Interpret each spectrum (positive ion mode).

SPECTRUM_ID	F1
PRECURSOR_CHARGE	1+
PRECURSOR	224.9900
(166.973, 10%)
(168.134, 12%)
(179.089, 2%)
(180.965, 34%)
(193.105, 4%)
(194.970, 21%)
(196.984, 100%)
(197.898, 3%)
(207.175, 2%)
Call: Likely inorganic or metal-containing ion. Confidence 0.65. RT = 13.1 min

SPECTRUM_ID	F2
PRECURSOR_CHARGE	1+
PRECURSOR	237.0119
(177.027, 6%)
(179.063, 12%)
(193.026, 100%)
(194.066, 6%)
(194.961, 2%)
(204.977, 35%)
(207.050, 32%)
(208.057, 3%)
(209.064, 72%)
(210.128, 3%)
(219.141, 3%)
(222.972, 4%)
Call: Likely inorganic or metal-containing ion. This scan alone may not settle the call. Confidence 0.78. RT = 13.1 min

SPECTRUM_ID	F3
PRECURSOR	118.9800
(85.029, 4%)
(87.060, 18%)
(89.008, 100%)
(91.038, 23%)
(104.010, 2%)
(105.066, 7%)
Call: Likely inorganic or metal-containing ion. This scan alone may not settle the call. Confidence 0.78. RT = 13.1 min

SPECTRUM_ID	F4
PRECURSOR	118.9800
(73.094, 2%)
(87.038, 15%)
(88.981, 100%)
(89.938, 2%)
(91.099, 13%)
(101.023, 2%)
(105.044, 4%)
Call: Likely inorganic or metal-containing ion. This scan alone may not settle the call. Confidence 0.78. RT = 13.1 min

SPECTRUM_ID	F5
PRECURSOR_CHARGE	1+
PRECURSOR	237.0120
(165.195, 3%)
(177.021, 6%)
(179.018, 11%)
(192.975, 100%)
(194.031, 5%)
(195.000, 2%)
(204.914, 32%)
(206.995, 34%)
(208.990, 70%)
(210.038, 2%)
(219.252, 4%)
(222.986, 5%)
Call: Likely inorganic or metal-containing ion. This scan alone may not settle the call. Confidence 0.74. RT = 13.1 min

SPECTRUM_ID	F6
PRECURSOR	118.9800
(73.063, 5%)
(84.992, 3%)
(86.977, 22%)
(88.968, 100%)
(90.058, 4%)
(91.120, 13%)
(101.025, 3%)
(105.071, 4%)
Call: Likely inorganic or metal-containing ion. This scan alone may not settle the call. Confidence 0.78. RT = 13.1 min

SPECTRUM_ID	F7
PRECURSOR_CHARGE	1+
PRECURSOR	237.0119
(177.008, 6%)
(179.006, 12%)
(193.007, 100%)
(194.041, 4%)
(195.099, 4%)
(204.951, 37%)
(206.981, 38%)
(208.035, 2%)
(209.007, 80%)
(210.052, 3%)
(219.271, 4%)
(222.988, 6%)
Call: Likely inorganic or metal-containing ion. This scan alone may not settle the call. Confidence 0.78. RT = 13.1 min

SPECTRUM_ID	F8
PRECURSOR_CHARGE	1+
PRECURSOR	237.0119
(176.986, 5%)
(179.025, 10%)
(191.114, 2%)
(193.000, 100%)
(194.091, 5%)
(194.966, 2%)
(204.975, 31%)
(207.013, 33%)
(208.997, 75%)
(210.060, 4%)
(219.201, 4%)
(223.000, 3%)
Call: Likely inorganic or metal-containing ion. This scan alone may not settle the call. Confidence 0.78. RT = 13.1 min

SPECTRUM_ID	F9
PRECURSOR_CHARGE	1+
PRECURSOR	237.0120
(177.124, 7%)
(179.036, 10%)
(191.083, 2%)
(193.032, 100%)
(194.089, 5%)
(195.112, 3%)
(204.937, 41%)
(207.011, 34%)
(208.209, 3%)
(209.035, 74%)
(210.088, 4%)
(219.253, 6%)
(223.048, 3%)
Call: Likely inorganic or metal-containing ion. This scan alone may not settle the call. Confidence 0.78. RT = 13.1 min

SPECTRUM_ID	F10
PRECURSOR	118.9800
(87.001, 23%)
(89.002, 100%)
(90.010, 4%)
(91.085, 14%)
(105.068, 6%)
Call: Likely inorganic or metal-containing ion. This scan alone may not settle the call. Confidence 0.78. RT = 13.1 min

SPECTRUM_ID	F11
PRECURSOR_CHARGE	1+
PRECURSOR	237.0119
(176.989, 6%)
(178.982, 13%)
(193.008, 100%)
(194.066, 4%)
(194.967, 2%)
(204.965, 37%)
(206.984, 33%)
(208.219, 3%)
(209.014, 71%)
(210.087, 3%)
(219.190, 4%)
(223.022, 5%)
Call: Likely inorganic or metal-containing ion. This scan alone may not settle the call. Confidence 0.78. RT = 13.1 min

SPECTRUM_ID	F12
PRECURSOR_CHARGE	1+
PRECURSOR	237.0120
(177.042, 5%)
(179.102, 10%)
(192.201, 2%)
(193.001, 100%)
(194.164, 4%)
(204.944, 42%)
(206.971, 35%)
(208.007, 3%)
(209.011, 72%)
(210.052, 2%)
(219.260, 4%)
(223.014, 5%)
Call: Likely inorganic or metal-containing ion. This scan alone may not settle the call. Confidence 0.78. RT = 13.2 min

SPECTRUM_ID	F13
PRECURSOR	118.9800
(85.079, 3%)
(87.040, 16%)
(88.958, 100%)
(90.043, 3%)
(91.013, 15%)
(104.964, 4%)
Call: Likely inorganic or metal-containing ion. This scan alone may not settle the call. Confidence 0.78. RT = 13.2 min

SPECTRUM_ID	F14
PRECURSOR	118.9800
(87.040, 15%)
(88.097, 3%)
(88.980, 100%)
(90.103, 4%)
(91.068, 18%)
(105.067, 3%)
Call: Likely inorganic or metal-containing ion. This scan alone may not settle the call. Confidence 0.78. RT = 13.2 min

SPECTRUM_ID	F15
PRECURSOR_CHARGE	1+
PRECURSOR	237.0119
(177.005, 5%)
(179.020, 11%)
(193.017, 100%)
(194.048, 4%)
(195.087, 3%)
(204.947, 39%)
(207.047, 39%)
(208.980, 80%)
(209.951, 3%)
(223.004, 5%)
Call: Likely inorganic or metal-containing ion. This scan alone may not settle the call. Confidence 0.78. RT = 13.2 min

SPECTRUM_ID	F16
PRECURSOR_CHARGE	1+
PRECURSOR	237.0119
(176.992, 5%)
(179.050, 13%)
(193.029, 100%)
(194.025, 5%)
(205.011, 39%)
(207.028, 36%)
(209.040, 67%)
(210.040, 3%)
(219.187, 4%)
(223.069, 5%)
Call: Likely inorganic or metal-containing ion. This scan alone may not settle the call. Confidence 0.77. RT = 13.2 min

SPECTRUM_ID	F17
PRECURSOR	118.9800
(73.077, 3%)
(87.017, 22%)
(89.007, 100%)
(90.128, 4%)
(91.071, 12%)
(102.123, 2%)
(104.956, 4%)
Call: Likely inorganic or metal-containing ion. This scan alone may not settle the call. Confidence 0.78. RT = 13.2 min

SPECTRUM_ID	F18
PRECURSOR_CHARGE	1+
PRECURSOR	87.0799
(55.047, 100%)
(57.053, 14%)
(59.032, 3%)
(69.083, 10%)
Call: Tentative composition C5H11O+. This scan alone may not settle the call. Some main peaks are unassigned, so the spectrum may be mixed. RT = 13.2 min

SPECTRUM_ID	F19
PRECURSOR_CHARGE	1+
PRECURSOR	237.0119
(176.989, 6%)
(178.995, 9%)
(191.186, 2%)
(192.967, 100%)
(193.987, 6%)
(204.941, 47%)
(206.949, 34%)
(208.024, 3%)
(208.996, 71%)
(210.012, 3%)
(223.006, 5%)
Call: Likely inorganic or metal-containing ion. This scan alone may not settle the call. Confidence 0.78. RT = 13.2 min

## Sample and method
Organism or sample type: Homo sapiens
Acquired on: LTQ Orbitrap Velos (Thermo Scientific)
Material: maternal plasma
Title: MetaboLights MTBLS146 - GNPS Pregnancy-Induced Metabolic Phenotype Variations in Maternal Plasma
Tags: Homo sapiens
